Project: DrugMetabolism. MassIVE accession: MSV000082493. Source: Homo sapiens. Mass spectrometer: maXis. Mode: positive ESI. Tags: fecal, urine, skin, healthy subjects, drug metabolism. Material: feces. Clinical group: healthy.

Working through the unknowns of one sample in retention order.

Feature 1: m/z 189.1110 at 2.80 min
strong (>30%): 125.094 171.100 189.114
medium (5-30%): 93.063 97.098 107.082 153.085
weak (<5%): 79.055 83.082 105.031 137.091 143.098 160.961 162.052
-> Mass differences fit H2O to 171.100, CH2O2 + H2O to 125.094. Candidate ion formulas, none certain: C9H17O4+ (score 0.90, explains 34%). Top candidate: [M+H]+ of C9H16O4. Under C9H17O4+: assigned ions: 171.100 C9H15O3+, 125.094 C8H13O+, 79.055 C6H7+. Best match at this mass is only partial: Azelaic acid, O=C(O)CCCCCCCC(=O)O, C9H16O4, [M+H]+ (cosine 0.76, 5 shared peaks).

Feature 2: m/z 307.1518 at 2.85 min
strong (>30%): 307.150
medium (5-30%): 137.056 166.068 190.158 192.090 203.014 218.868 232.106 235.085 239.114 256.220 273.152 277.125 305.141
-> Tentative composition C15H24NaO5+. A better scan would help confirm this.

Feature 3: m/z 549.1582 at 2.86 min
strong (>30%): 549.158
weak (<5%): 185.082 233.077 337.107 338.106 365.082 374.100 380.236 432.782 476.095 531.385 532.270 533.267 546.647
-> Tentative composition C24H30NaO13+. This ion alone may not settle the call.

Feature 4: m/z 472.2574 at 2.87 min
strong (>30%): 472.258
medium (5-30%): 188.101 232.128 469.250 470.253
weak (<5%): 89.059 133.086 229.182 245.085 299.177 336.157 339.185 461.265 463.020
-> By mass alone: 89.059 C4H9O2+. No formula scored well. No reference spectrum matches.

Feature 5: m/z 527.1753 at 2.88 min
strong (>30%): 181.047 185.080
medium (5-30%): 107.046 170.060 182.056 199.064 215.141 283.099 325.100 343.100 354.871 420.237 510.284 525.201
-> Tentative composition C24H31O13+.
Structure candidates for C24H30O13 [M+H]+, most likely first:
- COc1cc(C(=O)OCC2OC(Oc3cc(OC)c(OC)c(OC)c3)C(O)C(O)C2O)cc(OC)c1O, p=0.14
- not listed, p=0.86
Peak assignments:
- 343.100: C15H19O9+
- 283.099: C10H19O9+
- 215.141: C15H19O+
- 185.080: C9H13O4+
- 181.047: C9H9O4+

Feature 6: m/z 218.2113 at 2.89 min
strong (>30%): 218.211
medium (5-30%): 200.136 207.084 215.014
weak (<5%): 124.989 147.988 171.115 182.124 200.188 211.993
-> Tentative composition C12H28NO2+.

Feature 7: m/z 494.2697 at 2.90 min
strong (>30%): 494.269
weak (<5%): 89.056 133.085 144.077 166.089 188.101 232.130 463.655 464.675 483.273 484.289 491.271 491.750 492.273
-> Tentative composition C26H40NO8+. This ion alone may not settle the call.

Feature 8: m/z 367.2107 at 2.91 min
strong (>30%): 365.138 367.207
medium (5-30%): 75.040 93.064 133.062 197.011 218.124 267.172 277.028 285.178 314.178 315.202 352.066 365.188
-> Tentative composition C20H31O6+. A better scan would help confirm this.

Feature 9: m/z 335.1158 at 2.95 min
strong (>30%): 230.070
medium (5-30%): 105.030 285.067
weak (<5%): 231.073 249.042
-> Candidate ion formulas, none certain: C15H19N4O3S+ (score 0.34, explains 80%). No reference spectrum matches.

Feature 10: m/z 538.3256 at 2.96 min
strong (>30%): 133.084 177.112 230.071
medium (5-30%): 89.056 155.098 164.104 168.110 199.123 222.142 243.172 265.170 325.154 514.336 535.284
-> Candidate ion formulas, none certain: C27H50NNaO6P+ (score 0.23, explains 73%). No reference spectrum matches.

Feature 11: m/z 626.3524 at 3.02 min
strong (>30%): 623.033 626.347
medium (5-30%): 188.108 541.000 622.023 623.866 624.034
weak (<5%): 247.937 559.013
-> Tentative composition C32H52NO11+. A better scan would help confirm this. Some main peaks are unassigned, so the spectrum may be mixed.

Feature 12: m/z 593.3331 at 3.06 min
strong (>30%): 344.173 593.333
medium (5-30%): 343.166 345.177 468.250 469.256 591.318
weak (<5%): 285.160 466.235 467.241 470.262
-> Likely formula C33H44N4O6 ([M+H]+, ion C33H45N4O6+). Likely class: Tetrapyrroles and derivatives.
Structure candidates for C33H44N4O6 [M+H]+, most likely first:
- CCC1=C(C)C(=O)NC1CC1=NC(=Cc2[nH]c(CC3NC(=O)C(CC)C3C)c(C)c2CCC(=O)O)C(CCC(=O)O)=C1C (in silico), p=0.12
- CCC=C(C)C(Cc1[nH]c(C=C2N=C(CC3NC(=O)C(C)=C3CC)C(C)=C2CCC(=O)O)c(CCC(=O)O)c1C)NC=O, p=0.04
- not listed, p=0.84
Peak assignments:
- 593.333: C33H45N4O6+ precursor
- 469.256: C28H37O6+
- 467.241: C28H35O6+
- 344.173: C22H22N3O+

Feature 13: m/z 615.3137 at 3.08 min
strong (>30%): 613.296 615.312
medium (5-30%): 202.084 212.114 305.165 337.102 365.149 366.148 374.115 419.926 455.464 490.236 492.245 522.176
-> Likely formula C33H44N4O6 ([M+Na]+, ion C33H44N4NaO6+). Likely class: Tetrapyrroles and derivatives. This ion alone may not settle the call.
Peak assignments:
- 615.312: C33H44N4NaO6+ precursor
- 374.115: C21H16N3O4+
- 212.114: C11H15N3Na+

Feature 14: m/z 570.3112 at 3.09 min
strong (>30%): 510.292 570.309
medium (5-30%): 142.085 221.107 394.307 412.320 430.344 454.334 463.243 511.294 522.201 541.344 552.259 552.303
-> Likely formula C29H47NO8S ([M+H]+, ion C29H48NO8S+). A better scan would help confirm this.
Peak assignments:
- 570.309: C29H48NO8S+ precursor
- 510.292: C27H44NO6S+ loss of C2H4O2
- 454.334: C26H48NO3S+
- 394.307: C27H40NO+
- 142.085: C7H12NO2+

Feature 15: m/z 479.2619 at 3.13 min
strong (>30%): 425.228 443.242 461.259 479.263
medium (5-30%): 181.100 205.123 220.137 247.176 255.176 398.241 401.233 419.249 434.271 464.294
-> Mass differences fit 2 H2O to 443.242, 3 H2O to 425.228. No formula scored well. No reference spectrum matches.
